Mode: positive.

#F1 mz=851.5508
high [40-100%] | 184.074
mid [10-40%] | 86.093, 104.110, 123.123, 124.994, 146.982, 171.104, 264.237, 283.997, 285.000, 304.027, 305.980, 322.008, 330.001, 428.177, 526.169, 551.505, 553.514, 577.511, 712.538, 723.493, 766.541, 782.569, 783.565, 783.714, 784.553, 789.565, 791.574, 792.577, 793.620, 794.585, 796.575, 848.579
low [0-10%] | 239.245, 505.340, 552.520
Tentative composition C46H80N2O10P+. Observed at 563 s.
Peak formulas, by exact mass: 283.997 C10H7NO7P+; 330.001 C11H9NO9P+; 784.553 C43H79NO9P+ (loss of C3HNO)

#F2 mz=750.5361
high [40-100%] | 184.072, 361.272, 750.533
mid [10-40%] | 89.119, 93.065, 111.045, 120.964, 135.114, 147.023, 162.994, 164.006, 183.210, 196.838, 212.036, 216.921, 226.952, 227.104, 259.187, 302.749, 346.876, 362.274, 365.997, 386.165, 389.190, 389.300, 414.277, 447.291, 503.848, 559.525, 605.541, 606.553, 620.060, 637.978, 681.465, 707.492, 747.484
Tentative composition C43H77NO7P+. This scan alone may not settle the call. Observed at 634 s.

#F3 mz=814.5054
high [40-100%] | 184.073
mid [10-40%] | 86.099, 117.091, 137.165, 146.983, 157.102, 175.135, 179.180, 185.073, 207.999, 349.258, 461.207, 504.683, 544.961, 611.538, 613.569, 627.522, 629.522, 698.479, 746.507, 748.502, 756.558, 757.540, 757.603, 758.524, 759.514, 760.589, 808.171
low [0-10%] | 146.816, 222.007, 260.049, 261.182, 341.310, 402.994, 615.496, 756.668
Small ions: 157.102 C12H13+, 117.091 C6H13O2+. No formula scored well. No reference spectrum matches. Observed at 610 s.

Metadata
Organism: Homo sapiens
MS platform: maXis
Study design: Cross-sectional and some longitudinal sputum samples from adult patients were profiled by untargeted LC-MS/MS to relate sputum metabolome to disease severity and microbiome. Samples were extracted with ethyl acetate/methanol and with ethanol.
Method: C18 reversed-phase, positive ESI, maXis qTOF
Material: sputum
Data set: Cross Sectional CF Sputum Samples
Tags: cystic fibrosis, sputum
Repository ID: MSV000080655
